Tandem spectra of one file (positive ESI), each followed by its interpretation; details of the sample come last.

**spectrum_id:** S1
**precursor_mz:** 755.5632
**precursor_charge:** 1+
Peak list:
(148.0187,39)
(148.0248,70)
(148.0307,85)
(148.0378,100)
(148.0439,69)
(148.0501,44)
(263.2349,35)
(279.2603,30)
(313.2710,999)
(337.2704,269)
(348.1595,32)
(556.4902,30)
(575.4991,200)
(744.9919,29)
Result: Precursor loses C6H12O6 to 575.4991. Elutes at 806 s.

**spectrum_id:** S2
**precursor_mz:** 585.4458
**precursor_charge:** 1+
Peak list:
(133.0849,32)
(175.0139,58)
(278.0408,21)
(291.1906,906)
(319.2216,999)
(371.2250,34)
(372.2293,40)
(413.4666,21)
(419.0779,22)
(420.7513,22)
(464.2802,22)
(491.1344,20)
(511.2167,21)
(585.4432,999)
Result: Ion formula probably C35H62NaO5+. This ion alone may not settle the call. (p = 0.53). Elutes at 807 s.
Assigned peaks: 585.4432 precursor | 319.2216 C18H32NaO3+ | 291.1906 C16H28NaO3+

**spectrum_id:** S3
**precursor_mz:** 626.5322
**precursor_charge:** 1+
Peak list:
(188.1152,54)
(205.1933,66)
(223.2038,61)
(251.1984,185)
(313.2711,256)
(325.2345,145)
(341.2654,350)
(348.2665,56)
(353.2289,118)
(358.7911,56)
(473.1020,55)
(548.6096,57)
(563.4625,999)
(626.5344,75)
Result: Formula candidates: C37H72NO6+ (score 0.55, explains 63%). Top candidate: [M+NH4]+ of C37H68O6. Assuming C37H72NO6+: assigned ions: 563.4625 C35H63O5+, 341.2654 C20H37O4+, 325.2345 C19H33O4+, 313.2711 C19H37O3+, 251.1984 C16H27O2+, 223.2038 C15H27O+, 205.1933 C15H25+. Elutes at 813 s.

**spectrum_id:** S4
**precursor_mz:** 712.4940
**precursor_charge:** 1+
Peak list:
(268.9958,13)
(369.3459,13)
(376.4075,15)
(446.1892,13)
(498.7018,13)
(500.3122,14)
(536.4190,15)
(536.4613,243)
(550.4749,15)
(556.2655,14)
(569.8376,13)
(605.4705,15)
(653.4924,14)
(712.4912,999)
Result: C37H71NNaO10+; most likely C37H71NO10 as [M+Na]+. No structure assigned. Class: Sphingolipids. This ion alone may not settle the call. (p = 0.89). Elutes at 816 s.
Assigned peaks: 712.4912 precursor | 653.4924 C36H70NaO8+ (loss of CHNO2) | 605.4705 C35H66NaO6+ | 550.4749 C32H65NNaO4+ | 536.4613 C31H63NNaO4+

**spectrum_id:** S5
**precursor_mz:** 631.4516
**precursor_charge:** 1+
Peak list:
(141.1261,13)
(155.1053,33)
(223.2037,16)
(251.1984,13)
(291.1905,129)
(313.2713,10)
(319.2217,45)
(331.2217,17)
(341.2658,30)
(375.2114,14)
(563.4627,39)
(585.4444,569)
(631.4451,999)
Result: Precursor loses CH2O2 to 585.4444. By mass alone: 155.1053 C9H15O2+. Formula candidates: C36H64NaO7+ (score 0.09, explains 100%). Elutes at 827 s.

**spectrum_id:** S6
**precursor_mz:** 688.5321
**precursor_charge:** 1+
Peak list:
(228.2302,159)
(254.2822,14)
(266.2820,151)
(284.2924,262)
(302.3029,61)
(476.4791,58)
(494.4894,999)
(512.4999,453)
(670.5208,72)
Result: Likely alpha-glucuronyl ceramide, CCCCCCCCCCCCCCCC(O)C(COC1OC(C(=O)O)C(O)C(O)C1O)NC(=O)CCCCCCCCCCCCC or a close isomer (C38H73NO9, [M+H]+). Class: Sphingolipids. (p = 0.75). Elutes at 829 s.
Assigned peaks: 670.5208 C38H72NO8+ (loss of H2O) | 512.4999 C32H66NO3+ | 494.4894 C32H64NO2+ | 476.4791 C32H62NO+ | 302.3029 C18H40NO2+ | 284.2924 C18H38NO+ | 266.2820 C18H36N+ | 228.2302 C14H30NO+
Chance of each structure for C38H73NO9 [M+H]+: alpha-glucuronyl ceramide, CCCCCCCCCCCCCCCC(O)C(COC1OC(C(=O)O)C(O)C(O)C1O)NC(=O)CCCCCCCCCCCCC: 0.75 | not listed: 0.25

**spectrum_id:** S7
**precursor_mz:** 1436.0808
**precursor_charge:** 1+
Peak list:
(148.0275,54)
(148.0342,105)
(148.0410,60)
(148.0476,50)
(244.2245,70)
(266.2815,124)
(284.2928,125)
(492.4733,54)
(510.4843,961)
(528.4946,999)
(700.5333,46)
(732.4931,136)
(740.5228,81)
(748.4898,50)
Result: Ion formula probably C78H151N2O20+. This ion alone may not settle the call. Much of the strong signal is not assigned to this ion. Elutes at 830 s.

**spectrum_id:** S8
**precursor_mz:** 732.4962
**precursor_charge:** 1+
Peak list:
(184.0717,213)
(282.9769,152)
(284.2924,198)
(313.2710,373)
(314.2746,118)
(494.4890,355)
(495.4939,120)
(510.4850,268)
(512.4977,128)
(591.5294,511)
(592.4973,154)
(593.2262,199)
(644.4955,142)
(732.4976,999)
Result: Not annotated. Elutes at 831 s.

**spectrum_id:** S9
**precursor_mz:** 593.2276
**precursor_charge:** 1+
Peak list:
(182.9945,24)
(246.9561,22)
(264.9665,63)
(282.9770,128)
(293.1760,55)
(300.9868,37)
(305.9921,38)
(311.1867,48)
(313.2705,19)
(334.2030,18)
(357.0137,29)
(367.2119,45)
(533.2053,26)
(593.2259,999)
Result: Precursor loses C2H4O2 to 533.2053. Elutes at 833 s.

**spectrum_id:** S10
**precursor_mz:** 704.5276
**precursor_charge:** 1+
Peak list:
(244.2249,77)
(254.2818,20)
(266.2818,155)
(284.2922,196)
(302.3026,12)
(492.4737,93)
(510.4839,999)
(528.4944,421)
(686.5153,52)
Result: Tentatively Alpha-Galactouronosylceramide II, CCCCCCCCCCCCCCCC(O)C(COC1OC(C(=O)O)C(O)C(O)C1O)NC(=O)C(O)CCCCCCCCCCCC or a related isomer (C38H73NO10, [M+H]+). Class: Sphingolipids. (p = 0.53). Elutes at 834 s.
Assigned peaks: 686.5153 C38H72NO9+ (loss of H2O) | 528.4944 C32H66NO4+ | 510.4839 C32H64NO3+ | 492.4737 C32H62NO2+ | 284.2922 C18H38NO+ | 266.2818 C18H36N+ | 244.2249 C14H30NO2+
Chance of each structure for C38H73NO10 [M+H]+: Alpha-Galactouronosylceramide II, CCCCCCCCCCCCCCCC(O)C(COC1OC(C(=O)O)C(O)C(O)C1O)NC(=O)C(O)CCCCCCCCCCCC: 0.40 | not listed: 0.60

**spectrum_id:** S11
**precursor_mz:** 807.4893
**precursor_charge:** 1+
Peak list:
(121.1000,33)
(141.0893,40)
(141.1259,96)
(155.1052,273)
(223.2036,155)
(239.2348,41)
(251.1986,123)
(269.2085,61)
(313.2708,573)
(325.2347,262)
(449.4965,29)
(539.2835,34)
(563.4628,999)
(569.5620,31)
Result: By mass alone: 155.1052 C9H15O2+, 141.1259 C9H17O+. Elutes at 836 s.

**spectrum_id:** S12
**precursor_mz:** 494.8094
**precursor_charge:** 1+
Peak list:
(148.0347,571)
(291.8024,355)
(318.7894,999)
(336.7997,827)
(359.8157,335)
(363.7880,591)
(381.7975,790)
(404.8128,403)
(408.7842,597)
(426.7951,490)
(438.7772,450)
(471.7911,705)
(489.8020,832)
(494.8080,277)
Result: Reads as inorganic or metal-containing ion. (p = 0.80). Elutes at 846 s.

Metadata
Listed for the study as a whole: Synechococcus, environmental samples
Instrument: Orbitrap Fusion
Preparation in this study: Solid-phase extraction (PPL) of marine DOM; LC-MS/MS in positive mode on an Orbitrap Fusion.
Material: algal extract
Method: positive mode MS2, Orbitrap Fusion
Study: DOM Interlab-LCMS 2021 - lab20
